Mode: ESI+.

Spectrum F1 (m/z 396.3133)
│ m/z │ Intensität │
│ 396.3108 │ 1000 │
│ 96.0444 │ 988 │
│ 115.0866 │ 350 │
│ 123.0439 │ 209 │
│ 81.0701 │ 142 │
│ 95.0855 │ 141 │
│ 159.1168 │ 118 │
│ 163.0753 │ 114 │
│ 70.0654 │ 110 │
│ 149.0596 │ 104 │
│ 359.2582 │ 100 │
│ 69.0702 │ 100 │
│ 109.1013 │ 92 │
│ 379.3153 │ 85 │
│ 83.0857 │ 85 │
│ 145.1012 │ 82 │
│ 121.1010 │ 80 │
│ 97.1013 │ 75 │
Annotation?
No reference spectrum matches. No confident formula. By mass alone: 159.1168 C12H15+, 145.1012 C11H13+, 121.1010 C9H13+, 115.0866 C5H11N2O+, 109.1013 C8H13+, 97.1013 C7H13+, 96.0444 C5H6NO+, 95.0855 C7H11+, 83.0857 C6H11+, 81.0701 C6H9+, 70.0654 C4H8N+, 69.0702 C5H9+. Observed at 5.0 min.

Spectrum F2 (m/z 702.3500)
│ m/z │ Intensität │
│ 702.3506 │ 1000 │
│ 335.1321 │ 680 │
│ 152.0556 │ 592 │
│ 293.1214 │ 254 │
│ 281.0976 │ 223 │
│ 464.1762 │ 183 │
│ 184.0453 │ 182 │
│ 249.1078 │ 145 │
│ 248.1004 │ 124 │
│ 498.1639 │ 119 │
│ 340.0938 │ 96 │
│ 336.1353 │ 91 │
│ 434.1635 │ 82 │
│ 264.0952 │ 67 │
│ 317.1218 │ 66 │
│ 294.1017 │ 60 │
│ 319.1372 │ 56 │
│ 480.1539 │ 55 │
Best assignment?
Ion C33H53N5NaO8S+, likely [M+Na]+ of C33H53N5O8S; structure open. (p = 0.76). Observed at 5.0 min.
Peak assignments: 184.0453 C4H10NO7+; 248.1004 C10H15N3NaO3+; 249.1078 C9H17N2O6+; 264.0952 C10H15N3NaO4+; 702.3506 precursor

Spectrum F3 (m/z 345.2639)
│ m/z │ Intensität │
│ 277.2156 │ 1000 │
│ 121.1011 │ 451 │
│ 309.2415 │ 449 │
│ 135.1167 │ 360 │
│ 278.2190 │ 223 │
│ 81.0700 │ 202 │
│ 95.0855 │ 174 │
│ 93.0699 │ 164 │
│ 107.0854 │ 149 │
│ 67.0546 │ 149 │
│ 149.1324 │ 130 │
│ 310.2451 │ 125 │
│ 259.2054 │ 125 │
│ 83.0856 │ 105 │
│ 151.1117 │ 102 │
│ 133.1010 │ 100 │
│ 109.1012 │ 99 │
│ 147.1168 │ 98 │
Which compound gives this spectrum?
A weak lead: FA 18:1;O3 methyl ester, C19H36O5, [M+H]+. (p = 0.52). Observed at 5.0 min.
Peak assignments: 67.0546 C5H7+; 81.0700 C6H9+; 83.0856 C6H11+; 93.0699 C7H9+; 95.0855 C7H11+; 107.0854 C8H11+; 109.1012 C8H13+; 121.1011 C9H13+; 133.1010 C10H13+; 135.1167 C10H15+; 147.1168 C11H15+; 149.1324 C11H17+; 151.1117 C10H15O+; 259.2054 C18H27O+ loss of CH10O4; 277.2156 C18H29O2+ loss of CH8O3; 309.2415 C19H33O3+ loss of 2 H2O

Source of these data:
Source: Mus musculus
MS platform: Q Exactive
Sample: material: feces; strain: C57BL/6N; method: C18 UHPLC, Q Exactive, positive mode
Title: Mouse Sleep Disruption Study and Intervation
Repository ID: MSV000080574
